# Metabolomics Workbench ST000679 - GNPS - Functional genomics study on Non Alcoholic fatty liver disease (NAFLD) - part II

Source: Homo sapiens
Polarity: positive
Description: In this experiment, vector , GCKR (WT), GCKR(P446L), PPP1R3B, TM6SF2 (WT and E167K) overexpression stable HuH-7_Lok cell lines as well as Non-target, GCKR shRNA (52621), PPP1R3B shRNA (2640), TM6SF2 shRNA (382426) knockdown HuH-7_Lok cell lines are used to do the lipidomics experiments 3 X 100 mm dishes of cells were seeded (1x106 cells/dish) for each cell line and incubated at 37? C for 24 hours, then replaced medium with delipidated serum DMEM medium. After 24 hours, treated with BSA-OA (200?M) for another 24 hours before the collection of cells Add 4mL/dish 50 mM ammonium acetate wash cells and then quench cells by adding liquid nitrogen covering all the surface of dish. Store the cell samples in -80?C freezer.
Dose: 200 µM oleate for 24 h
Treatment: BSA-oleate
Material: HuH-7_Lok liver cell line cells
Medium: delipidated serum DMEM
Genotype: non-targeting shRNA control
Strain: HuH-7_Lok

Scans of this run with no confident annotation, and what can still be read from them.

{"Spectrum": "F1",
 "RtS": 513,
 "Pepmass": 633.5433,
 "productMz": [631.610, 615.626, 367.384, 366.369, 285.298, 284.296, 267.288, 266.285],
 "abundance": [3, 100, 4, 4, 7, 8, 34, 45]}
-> Ion formula C38H74NaO5+; adduct and structure open. Another ion of the same compound would help confirm this.

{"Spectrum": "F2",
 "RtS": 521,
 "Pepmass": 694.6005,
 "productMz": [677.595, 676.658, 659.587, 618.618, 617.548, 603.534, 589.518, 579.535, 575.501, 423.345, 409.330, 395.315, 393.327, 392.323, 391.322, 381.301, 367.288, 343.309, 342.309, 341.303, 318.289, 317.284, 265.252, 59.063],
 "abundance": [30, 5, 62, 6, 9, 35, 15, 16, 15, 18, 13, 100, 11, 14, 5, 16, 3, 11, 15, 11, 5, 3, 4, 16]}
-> Ion formula probably C42H80NO6+. Estimated probability 0.74.

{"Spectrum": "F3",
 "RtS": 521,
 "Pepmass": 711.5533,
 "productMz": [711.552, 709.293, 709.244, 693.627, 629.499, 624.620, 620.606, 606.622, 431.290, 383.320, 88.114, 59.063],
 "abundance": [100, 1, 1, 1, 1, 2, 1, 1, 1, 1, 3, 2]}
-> Ion formula probably C43H76NaO6+. Another ion of the same compound would help confirm this.

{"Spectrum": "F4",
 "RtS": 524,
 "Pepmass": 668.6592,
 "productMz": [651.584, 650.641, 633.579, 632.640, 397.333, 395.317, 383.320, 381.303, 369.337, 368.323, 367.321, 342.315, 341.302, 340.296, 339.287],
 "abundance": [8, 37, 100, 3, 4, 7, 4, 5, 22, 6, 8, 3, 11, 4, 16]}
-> Ion formula C42H86NO4+; adduct and structure open.

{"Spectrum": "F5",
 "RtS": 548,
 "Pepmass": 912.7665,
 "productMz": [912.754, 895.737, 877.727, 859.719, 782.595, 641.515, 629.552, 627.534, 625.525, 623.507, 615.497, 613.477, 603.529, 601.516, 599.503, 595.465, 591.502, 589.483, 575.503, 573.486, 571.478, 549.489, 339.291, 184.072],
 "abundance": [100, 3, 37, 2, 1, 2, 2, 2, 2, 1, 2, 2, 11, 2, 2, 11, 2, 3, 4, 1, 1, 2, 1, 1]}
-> Mass differences fit H2O + NH3 to 877.727. Fragment formulas: 877.727 C57H97O6+, 575.503 C37H67O4+. Ion formula probably C57H102NO7+.

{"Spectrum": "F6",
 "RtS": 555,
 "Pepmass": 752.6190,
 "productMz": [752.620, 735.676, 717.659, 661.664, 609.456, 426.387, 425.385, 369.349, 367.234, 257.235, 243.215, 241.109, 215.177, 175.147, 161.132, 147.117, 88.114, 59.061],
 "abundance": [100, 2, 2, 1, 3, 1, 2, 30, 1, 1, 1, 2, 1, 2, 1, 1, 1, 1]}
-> Ion formula probably C48H82NO5+. Estimated probability 0.56.

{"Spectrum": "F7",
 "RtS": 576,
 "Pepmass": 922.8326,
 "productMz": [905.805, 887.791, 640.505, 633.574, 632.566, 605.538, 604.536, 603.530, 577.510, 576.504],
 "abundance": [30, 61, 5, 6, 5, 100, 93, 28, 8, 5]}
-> Mass differences fit NH3 to 905.805. Ion formula C57H110NO7+; adduct and structure open. Class: Glycerolipids. What was isolated is the M+2 isotope of that ion. Estimated probability 0.92.

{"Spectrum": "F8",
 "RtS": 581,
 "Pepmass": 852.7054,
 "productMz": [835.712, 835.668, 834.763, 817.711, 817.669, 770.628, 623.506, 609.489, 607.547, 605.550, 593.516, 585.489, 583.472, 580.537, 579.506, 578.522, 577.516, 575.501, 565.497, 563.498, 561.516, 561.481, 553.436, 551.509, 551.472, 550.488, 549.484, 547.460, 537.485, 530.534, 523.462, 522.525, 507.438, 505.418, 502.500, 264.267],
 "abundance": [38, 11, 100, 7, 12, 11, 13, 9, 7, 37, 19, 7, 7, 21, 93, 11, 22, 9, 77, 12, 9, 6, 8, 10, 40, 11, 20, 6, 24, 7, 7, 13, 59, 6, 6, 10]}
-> Mass differences fit H2O + NH3 to 817.669. Ion formula probably C54H94NO6+. Class: Glycerolipids. Estimated probability 0.80.

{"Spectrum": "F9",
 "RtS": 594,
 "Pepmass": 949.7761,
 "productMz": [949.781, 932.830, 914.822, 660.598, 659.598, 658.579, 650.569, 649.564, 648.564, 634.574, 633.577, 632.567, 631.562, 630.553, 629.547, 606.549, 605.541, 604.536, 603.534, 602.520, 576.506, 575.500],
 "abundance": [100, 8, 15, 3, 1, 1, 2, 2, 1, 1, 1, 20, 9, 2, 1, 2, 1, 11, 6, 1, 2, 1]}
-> Ion formula probably C59H106NaO7+.

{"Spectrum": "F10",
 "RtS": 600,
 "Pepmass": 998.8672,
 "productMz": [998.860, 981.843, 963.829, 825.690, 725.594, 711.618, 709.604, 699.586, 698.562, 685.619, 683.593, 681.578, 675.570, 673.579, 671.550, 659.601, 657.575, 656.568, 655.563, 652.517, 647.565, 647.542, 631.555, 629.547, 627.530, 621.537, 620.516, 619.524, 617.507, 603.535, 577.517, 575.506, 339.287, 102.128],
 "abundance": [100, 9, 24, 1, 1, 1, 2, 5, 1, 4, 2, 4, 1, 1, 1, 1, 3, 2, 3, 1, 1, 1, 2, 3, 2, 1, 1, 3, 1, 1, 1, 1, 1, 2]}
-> Mass differences fit NH3 to 981.843, H2O + NH3 to 963.829. By mass alone: 102.128 C6H16N+. No confident formula. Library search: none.

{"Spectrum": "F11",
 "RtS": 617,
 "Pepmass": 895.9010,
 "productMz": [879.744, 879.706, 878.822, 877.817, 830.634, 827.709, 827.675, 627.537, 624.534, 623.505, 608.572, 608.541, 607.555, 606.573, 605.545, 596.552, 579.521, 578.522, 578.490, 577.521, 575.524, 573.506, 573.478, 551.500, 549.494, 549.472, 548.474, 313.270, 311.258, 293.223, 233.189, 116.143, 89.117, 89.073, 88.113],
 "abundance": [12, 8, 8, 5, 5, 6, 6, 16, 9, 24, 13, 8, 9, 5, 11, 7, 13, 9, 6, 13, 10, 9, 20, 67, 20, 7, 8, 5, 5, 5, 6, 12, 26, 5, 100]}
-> By mass alone: 116.143 C7H18N+, 88.113 C5H14N+. No confident formula. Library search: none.

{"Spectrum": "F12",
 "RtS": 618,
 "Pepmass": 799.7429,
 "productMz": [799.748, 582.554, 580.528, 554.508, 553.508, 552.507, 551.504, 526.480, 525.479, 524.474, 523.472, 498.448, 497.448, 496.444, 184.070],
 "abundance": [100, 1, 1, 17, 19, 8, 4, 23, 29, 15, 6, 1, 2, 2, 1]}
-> Ion formula probably C48H99N2O6+. Another ion of the same compound would help confirm this. Estimated probability 0.55.

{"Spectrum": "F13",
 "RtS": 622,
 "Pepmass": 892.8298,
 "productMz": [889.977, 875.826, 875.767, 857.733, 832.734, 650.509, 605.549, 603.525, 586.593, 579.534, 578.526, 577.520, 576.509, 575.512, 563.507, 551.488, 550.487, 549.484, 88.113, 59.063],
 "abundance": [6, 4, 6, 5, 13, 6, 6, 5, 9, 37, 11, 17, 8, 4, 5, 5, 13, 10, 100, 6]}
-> Ion formula C56H110NO6+; adduct and structure open.

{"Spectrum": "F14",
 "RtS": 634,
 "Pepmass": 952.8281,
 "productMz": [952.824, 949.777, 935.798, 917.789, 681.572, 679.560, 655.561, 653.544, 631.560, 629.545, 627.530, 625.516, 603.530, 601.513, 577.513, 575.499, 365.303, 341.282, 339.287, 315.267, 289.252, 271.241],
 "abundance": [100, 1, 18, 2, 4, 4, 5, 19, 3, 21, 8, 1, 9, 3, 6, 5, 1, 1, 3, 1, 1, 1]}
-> Ion formula C61H110NO6+; adduct and structure open.

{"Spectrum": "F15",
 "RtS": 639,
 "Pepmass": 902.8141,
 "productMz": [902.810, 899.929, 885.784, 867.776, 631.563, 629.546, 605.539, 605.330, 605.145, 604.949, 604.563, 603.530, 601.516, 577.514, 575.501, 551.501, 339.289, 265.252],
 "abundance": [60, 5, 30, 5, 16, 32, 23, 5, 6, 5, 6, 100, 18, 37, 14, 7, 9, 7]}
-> Mass differences fit NH3 to 885.784. Main product ions: 885.784 C57H105O6+, 629.546 C41H73O4+, 601.516 C39H69O4+, 577.514 C37H69O4+. Ion formula C57H108NO6+; adduct and structure open. Class: Glycerolipids. Estimated probability 1.00.

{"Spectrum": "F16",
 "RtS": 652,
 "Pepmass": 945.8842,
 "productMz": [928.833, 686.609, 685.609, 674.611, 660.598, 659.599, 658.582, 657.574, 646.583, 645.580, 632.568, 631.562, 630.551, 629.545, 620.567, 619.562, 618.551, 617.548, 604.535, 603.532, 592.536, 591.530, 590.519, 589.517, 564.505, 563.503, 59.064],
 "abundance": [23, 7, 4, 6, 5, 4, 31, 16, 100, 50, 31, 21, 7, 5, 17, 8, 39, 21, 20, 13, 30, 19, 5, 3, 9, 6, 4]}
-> Fragments: 645.580 C42H77O4+, 631.562 C41H75O4+. Ion formula probably C61H117O6+.
